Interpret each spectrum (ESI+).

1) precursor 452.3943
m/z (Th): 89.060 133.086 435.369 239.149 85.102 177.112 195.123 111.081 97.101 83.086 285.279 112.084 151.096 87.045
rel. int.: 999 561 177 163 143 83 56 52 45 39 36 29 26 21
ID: [M+NH4]+ of C24H50O6; probably CCCCCCCCCCCCCCOCCOCCOCCOCCOCCO or a near isomer. (p = 0.73). Elutes at 11.3 min.
Assigned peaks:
  85.102 = C6H13+
  97.101 = C7H13+
  111.081 = C7H11O+
  195.123 = C8H19O5+
  239.149 = C10H23O6+
  435.369 = C24H51O6+
Possible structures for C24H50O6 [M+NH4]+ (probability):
  CCCCCCCCCCCCCCOCCOCCOCCOCCOCCO, p=0.73
  not listed, p=0.27

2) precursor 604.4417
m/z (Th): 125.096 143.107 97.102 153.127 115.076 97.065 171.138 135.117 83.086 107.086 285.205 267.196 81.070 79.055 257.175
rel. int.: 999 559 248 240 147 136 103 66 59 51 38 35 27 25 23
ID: Best ion formula, uncertain: C32H62NO9+. (p = 0.58). Elutes at 11.3 min.
Assigned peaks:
  83.086 = C6H11+
  97.065 = C6H9O+
  97.102 = C7H13+
  107.086 = C8H11+
  115.076 = C6H11O2+
  125.096 = C8H13O+
  135.117 = C10H15+
  143.107 = C8H15O2+
  153.127 = C10H17O+
  171.138 = C10H19O2+

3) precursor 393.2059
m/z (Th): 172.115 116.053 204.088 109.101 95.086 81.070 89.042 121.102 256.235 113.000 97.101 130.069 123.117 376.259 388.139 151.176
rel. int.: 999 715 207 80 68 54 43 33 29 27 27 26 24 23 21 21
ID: Ion C18H37N2OS3+, likely [M+H]+ of C18H36N2OS3; structure open. (p = 0.74). Elutes at 11.3 min.
Assigned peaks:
  81.070 = C6H9+
  89.042 = C4H9S+
  95.086 = C7H11+
  109.101 = C8H13+
  116.053 = C5H10NS+
  172.115 = C9H18NS+
  204.088 = C9H18NS2+
Possible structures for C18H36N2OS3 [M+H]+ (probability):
  CCCCN(CCCC)C(=O)SSC(=S)N(CCCC)CCCC (in silico), p=0.10
  CCCCN(CCCC)C(=S)S(=O)C(=S)N(CCCC)CCCC (in silico), p=0.05
  not listed, p=0.85

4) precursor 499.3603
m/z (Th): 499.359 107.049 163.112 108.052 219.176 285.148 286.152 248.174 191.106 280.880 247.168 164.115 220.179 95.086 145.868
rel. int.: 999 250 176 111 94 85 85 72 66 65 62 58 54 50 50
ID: Low-mass fragments fit 163.112 C11H15O+, 107.049 C7H7O+, 95.086 C7H11+. Elutes at 11.4 min.

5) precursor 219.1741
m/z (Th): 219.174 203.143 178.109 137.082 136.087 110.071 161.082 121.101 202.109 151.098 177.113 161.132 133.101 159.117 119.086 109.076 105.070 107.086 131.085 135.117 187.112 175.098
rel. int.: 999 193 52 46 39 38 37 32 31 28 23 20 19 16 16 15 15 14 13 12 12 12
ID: Ion formula C15H23O+; adduct and structure open. Elutes at 11.6 min.

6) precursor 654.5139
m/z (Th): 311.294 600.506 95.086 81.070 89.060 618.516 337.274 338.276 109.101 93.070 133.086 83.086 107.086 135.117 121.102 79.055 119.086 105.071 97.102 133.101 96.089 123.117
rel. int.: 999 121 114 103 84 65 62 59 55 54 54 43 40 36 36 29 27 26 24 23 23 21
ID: Best ion formula, uncertain: C34H72NO10+. The call may need more than this one scan. (p = 0.52). Elutes at 11.8 min.
Assigned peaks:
  81.070 = C6H9+
  83.086 = C6H11+
  93.070 = C7H9+
  95.086 = C7H11+
  107.086 = C8H11+
  109.101 = C8H13+
  311.294 = C20H39O2+
  337.274 = C21H37O3+
Possible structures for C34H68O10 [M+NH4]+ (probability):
  CCCCCCCCCCCCCCCC(=O)OCCOCCOCCOCCOCCOCCOCCOCCOCC, p=0.19
  CCCCCCCCCCCCCCCCCC(=O)OCCOCCOCCOCCOCCOCCOCCOCCO, p=0.10
  not listed, p=0.71

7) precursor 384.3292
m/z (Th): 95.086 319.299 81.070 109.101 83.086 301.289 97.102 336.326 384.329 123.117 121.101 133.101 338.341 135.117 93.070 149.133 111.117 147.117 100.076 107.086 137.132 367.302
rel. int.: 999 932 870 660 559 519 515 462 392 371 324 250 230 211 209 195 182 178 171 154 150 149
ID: Ion C23H46NOS+, likely [M+H]+ of C23H45NOS; structure open. (p = 0.85). Elutes at 11.9 min.
Assigned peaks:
  81.070 = C6H9+
  83.086 = C6H11+
  93.070 = C7H9+
  95.086 = C7H11+
  97.102 = C7H13+
  100.076 = C5H10NO+
  107.086 = C8H11+
  109.101 = C8H13+
  111.117 = C8H15+
  121.101 = C9H13+
  123.117 = C9H15+
  133.101 = C10H13+
  135.117 = C10H15+
  137.132 = C10H17+
  147.117 = C11H15+
  149.133 = C11H17+
  301.289 = C22H37+
  319.299 = C22H39O+
  336.326 = C22H42NO+
  338.341 = C22H44NO+
  384.329 = precursor

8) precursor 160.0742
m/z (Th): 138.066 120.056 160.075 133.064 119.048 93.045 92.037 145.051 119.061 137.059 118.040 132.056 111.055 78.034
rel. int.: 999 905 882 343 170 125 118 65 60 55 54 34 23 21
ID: Precursor loses HCN to 133.064. Low-mass fragments fit 145.051 C7H5N4+, 120.056 C6H6N3+, 119.061 C7H7N2+, 118.040 C6H4N3+, 93.045 C5H5N2+. Elutes at 11.9 min.

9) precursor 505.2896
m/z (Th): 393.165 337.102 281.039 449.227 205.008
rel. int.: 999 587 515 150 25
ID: Best ion formula, uncertain: C29H46O3PS+. (p = 0.73). Elutes at 12.1 min.
Assigned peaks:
  281.039 = C13H14O3PS+
  337.102 = C17H22O3PS+
  393.165 = C21H30O3PS+
  449.227 = C25H38O3PS+
Possible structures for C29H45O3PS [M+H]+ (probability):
  CSP(=O)(Oc1ccc(C(C)(C)C)cc1C(C)(C)C)Oc1ccc(C(C)(C)C)cc1C(C)(C)C (in silico), p=0.16
  not listed, p=0.84

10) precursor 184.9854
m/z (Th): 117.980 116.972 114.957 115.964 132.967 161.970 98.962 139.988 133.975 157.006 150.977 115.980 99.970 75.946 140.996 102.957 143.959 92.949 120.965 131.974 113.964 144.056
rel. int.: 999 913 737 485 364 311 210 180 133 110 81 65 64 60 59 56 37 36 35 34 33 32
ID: Reads as inorganic or metal-containing ion. (p = 0.80). Elutes at 12.2 min.

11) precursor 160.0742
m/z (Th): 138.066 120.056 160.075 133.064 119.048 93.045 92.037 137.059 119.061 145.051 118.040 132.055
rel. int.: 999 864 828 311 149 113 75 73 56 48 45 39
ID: Precursor loses HCN to 133.064. Low-mass fragments fit 120.056 C6H6N3+, 119.061 C7H7N2+, 93.045 C5H5N2+. Elutes at 12.6 min.

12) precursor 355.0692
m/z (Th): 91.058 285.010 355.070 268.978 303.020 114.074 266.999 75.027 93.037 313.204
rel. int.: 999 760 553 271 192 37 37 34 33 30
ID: Reads as siloxane background ion. (p = 0.95). Elutes at 12.9 min.

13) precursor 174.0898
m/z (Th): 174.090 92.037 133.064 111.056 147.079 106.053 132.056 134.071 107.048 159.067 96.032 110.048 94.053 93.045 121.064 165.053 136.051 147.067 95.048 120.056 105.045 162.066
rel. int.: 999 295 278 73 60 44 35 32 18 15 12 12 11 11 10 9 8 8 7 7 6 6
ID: Precursor loses HCN to 147.079. Low-mass fragments fit 134.071 C7H8N3+, 132.056 C7H6N3+. Elutes at 12.9 min.

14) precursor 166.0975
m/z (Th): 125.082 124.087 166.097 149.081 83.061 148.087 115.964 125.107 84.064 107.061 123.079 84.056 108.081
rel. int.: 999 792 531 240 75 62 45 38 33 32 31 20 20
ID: Ion C8H12N3O+, likely [M+H]+ of C8H11N3O; structure open. Elutes at 13.1 min.

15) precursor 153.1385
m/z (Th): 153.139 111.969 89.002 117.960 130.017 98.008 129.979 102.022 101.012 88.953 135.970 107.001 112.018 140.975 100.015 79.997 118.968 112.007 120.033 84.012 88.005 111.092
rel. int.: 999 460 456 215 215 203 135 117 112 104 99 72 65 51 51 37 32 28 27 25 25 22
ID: Best ion formula, uncertain: C9H17N2+. The call may need more than this one scan. Some main peaks are unassigned, so the spectrum may be mixed. Elutes at 13.1 min.

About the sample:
Source given for the study: environmental samples
MS platform: Q Exactive
Preparation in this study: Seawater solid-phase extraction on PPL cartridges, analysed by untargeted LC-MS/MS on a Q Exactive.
Extract: PPL solid-phase extraction
Material: coastal sea water DOM
Project: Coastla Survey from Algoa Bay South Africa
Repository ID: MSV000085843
